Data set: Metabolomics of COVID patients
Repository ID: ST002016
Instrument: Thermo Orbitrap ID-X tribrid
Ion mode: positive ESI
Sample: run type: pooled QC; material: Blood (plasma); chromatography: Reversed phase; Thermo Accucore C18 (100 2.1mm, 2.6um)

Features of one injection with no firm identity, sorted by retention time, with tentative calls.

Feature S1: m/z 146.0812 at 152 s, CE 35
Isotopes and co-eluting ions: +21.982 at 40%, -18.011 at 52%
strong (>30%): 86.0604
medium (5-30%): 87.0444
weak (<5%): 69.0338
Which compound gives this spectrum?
Likely 4-acetamidobutanoate, CC(=O)NCCCC(=O)O (C6H11NO3, [M+H]+). Estimated probability 0.76.
Possible structures for C6H11NO3 [M+H]+ (probability): 4-acetamidobutanoate, CC(=O)NCCCC(=O)O (76%); not listed (24%)
Peak assignments: m/z 87.0444 C4H7O2+ (*CCCC(=O)O); m/z 86.0604 C4H8NO+ (*CCNC(C)=O)

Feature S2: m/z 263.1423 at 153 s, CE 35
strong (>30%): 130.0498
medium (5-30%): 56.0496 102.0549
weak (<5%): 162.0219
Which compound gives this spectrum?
Candidate ion formulas, none certain: C11H23N2O3S+ (87% of fragment height). Top candidate: [M+H]+ of C11H22N2O3S. If C11H23N2O3S+: fragment formulas: 162.0219 C5H8NO3S+, 130.0498 C5H8NO3+, 102.0549 C4H8NO2+, 56.0496 C3H6N+. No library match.

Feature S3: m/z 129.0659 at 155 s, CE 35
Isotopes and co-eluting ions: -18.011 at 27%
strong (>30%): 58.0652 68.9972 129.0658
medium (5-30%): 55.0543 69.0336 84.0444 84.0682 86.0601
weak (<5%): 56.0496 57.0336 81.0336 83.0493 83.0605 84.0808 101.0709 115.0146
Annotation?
[M+H]+ of C5H8N2O2; a weak lead is 5,6-dihydro thymine, CC1CNC(=O)NC1=O or something close to it. Estimated probability 0.61.
Possible structures for C5H8N2O2 [M+H]+ (probability): 5,6-dihydro thymine, CC1CNC(=O)NC1=O (31%); 4-methyldiazinane-3,6-dione, CC1CC(=O)NNC1=O (7%); 5-hydroxy-1,3,4,5-tetrahydro-1,3-diazepin-2-one, O=C1NC=CC(O)CN1 (4%); not listed (58%)
Peak assignments: m/z 129.0658 C5H9N2O2+ (precursor); m/z 86.0601 C4H8NO+ loss of HNCO; m/z 84.0444 C4H6NO+ loss of CH3NO; m/z 83.0605 C4H7N2+ loss of CH2O2; m/z 69.0336 C4H5O+ loss of CH4N2O; m/z 68.9972 C3HO2+ loss of C2H8N2; m/z 58.0652 C3H8N+ loss of C2HNO2; m/z 55.0543 C4H7+ loss of CH2N2O2

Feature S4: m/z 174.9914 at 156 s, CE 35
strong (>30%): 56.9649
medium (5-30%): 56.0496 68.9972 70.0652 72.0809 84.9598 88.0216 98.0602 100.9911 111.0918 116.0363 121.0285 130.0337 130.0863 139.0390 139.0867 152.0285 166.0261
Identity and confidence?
No formula scored well. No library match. The spectrum may be mixed.

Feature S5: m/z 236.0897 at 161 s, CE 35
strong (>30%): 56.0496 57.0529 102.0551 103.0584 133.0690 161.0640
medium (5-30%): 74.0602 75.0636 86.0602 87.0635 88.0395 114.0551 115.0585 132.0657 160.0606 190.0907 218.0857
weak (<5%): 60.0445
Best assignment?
Fragments with one fitting formula: 160.0606 C6H10NO4+, 132.0657 C5H10NO3+, 114.0551 C5H8NO2+, 102.0551 C4H8NO2+, 88.0395 C3H6NO2+, 86.0602 C4H8NO+, 74.0602 C3H8NO+, 56.0496 C3H6N+. No formula scored well. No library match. The spectrum may be mixed.

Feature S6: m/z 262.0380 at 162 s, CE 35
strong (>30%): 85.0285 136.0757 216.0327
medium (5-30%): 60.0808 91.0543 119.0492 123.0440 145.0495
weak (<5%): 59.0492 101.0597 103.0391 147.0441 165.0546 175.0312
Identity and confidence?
Likely tyrosine O-sulfate, NC(Cc1ccc(OS(=O)(=O)O)cc1)C(=O)O (C9H11NO6S, [M+H]+). Estimated probability 0.71. The spectrum may be mixed.
Possible structures for C9H11NO6S [M+H]+ (probability): tyrosine O-sulfate, NC(Cc1ccc(OS(=O)(=O)O)cc1)C(=O)O (71%); N-sulfotyrosine, O=C(O)C(Cc1ccc(O)cc1)NS(=O)(=O)O (4%); not listed (25%)
Peak assignments: m/z 216.0327 C8H10NO4S+ loss of CH2O2; m/z 165.0546 C9H9O3+ loss of H3NO3S; m/z 145.0495 C6H9O4+; m/z 136.0757 C8H10NO+ tyrosine immonium; m/z 123.0440 C7H7O2+; m/z 119.0492 C8H7O+; m/z 103.0391 C4H7O3+; m/z 91.0543 C7H7+ benzyl/tropylium; m/z 85.0285 C4H5O2+; m/z 59.0492 C3H7O+

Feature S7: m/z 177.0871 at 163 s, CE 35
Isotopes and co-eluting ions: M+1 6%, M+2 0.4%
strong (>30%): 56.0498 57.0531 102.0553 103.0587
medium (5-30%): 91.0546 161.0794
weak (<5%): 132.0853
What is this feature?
Likely Ethylenediaminediacetic acid, O=C(O)CNCCNCC(=O)O (C6H12N2O4, [M+H]+). Much of the strong signal is not assigned to this ion.

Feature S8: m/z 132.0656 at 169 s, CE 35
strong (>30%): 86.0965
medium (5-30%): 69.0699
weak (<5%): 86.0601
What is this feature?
Ion formula C5H10NO3+; adduct and structure open. Possibly formed in the source. Much of the strong signal is not assigned to this ion. The spectrum may be mixed.

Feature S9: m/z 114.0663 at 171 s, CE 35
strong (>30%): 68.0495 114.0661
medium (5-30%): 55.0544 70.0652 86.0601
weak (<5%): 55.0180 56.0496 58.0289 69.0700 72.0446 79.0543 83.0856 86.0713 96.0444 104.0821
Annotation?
C4H8N3O+; most likely C4H7N3O as [M+H]+. No structure assigned.

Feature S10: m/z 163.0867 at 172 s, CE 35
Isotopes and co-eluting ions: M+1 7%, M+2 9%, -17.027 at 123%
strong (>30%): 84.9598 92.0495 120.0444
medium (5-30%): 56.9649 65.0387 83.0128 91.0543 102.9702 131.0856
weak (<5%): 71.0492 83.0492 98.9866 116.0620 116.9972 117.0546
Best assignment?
Tentative composition C9H11N2O+. Estimated probability 0.53.
Peak assignments: m/z 120.0444 C7H6NO+ loss of C2H5N; m/z 92.0495 C6H6N+ loss of C3H5NO; m/z 91.0543 C7H7+ loss of C2H4N2O; m/z 83.0492 C5H7O+ loss of C4H4N2; m/z 65.0387 C5H5+ loss of C4H6N2O

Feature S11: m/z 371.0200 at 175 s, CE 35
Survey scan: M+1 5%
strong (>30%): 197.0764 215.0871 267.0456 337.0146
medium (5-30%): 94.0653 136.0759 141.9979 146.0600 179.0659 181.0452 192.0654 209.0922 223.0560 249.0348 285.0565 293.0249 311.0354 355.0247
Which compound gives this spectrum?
Fragments with one fitting formula: 136.0759 C8H10NO+, 94.0653 C6H8N+. No formula scored well. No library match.

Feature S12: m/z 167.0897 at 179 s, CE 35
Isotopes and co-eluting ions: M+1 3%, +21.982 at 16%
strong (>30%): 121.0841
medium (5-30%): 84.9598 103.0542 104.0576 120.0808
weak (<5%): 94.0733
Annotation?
Ion formula C9H12NO2+; adduct and structure open. What was isolated is the M+1 isotope of that ion.

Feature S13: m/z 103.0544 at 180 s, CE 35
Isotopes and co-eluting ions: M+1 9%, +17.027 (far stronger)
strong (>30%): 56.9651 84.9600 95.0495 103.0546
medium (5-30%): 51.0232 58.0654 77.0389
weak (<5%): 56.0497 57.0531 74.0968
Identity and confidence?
Ion formula C8H7+; adduct and structure open. Possibly formed in the source. Much of the strong signal is not assigned to this ion.

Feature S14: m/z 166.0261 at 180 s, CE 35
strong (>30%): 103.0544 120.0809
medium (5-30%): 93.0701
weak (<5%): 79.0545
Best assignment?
No formula scored well. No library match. The spectrum may be mixed.

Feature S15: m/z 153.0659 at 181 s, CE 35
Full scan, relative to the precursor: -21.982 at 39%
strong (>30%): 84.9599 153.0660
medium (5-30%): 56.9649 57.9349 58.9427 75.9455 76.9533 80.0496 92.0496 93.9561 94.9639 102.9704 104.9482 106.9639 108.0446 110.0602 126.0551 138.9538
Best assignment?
Ion formula C7H9N2O2+; adduct and structure open. This scan alone may not settle the call. Much of the strong signal is not assigned to this ion.

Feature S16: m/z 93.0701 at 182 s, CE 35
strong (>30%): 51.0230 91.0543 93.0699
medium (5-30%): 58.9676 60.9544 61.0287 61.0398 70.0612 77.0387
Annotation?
Ion formula C7H9+; adduct and structure open.

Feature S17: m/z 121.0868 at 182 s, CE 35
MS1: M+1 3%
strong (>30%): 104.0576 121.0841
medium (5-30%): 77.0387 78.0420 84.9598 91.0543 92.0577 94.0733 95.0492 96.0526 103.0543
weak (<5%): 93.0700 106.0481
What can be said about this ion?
Fragments with one fitting formula: 91.0543 C7H7+, 77.0387 C6H5+. No formula scored well. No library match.

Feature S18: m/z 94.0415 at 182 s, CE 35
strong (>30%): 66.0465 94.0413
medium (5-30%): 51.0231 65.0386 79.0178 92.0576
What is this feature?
Mass differences fit CO to 66.0465. Fragments with one fitting formula: 79.0178 C5H3O+, 65.0386 C5H5+, 51.0231 C4H3+. No formula scored well. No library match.

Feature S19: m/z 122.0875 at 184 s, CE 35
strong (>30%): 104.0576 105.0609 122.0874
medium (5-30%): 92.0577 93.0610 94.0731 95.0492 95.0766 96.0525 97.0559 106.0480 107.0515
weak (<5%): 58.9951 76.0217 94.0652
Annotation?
Mass differences fit NH3 to 105.0609, HCN to 95.0766. No formula scored well. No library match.

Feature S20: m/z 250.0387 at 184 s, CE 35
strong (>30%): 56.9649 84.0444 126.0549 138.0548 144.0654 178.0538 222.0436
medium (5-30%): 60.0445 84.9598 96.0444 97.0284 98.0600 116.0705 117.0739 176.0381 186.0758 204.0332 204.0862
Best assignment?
Mass differences fit CO to 222.0436. Fragments with one fitting formula: 144.0654 C6H10NO3+, 138.0548 C7H8NO2+, 126.0549 C6H8NO2+, 116.0705 C5H10NO2+, 98.0600 C5H8NO+, 97.0284 C5H5O2+, 96.0444 C5H6NO+, 84.0444 C4H6NO+, 60.0445 C2H6NO+. Commonly read as 84.0444 (glutamate or glutamine fragment), though other structures fit. No formula scored well. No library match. The spectrum may be mixed.

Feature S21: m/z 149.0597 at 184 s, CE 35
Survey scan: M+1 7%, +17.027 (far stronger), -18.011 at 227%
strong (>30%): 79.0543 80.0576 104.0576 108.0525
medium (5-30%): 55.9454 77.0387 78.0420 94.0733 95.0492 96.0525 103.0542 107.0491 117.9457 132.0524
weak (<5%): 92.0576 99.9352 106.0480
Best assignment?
C9H9O2+; most likely C9H8O2 as [M+H]+. No structure assigned. Much of the strong signal is not assigned to this ion.

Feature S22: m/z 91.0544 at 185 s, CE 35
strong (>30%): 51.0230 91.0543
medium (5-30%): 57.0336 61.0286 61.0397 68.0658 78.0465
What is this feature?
Tentative composition C7H7+. This scan alone may not settle the call. Estimated probability 0.69.
Peak assignments: m/z 91.0543 C7H7+ (precursor); m/z 78.0465 C6H6+•; m/z 51.0230 C4H3+ loss of C3H4

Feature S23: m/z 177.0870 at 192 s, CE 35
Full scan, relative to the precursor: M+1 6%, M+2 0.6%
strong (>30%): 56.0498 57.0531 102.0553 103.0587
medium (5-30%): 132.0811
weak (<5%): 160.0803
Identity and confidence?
Likely Ethylenediaminediacetic acid, O=C(O)CNCCNCC(=O)O (C6H12N2O4, [M+H]+). Much of the strong signal is not assigned to this ion.

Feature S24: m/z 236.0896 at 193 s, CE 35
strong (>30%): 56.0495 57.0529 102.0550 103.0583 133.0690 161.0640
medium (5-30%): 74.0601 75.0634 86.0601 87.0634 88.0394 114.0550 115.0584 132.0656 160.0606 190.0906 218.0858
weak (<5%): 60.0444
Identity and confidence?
Fragments with one fitting formula: 160.0606 C6H10NO4+, 132.0656 C5H10NO3+, 114.0550 C5H8NO2+, 102.0550 C4H8NO2+, 88.0394 C3H6NO2+, 86.0601 C4H8NO+, 74.0601 C3H8NO+, 56.0495 C3H6N+. No formula scored well. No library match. The spectrum may be mixed.

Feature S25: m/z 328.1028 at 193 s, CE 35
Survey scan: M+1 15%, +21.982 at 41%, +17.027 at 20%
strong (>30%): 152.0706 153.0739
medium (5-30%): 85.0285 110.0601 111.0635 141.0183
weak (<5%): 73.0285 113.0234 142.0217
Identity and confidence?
[M+H]+ of C14H17NO8; probably Acetaminophen glucuronide, CC(=O)Nc1ccc(OC2OC(C(=O)O)C(O)C(O)C2O)cc1 or a near isomer. Estimated probability 0.80.
Possible structures for C14H17NO8 [M+H]+ (probability): Acetaminophen glucuronide, CC(=O)Nc1ccc(OC2OC(C(=O)O)C(O)C(O)C2O)cc1 (80%); not listed (20%)
Peak assignments: m/z 152.0706 C8H10NO2+; m/z 141.0183 C6H5O4+; m/z 110.0601 C6H8NO+; m/z 85.0285 C4H5O2+
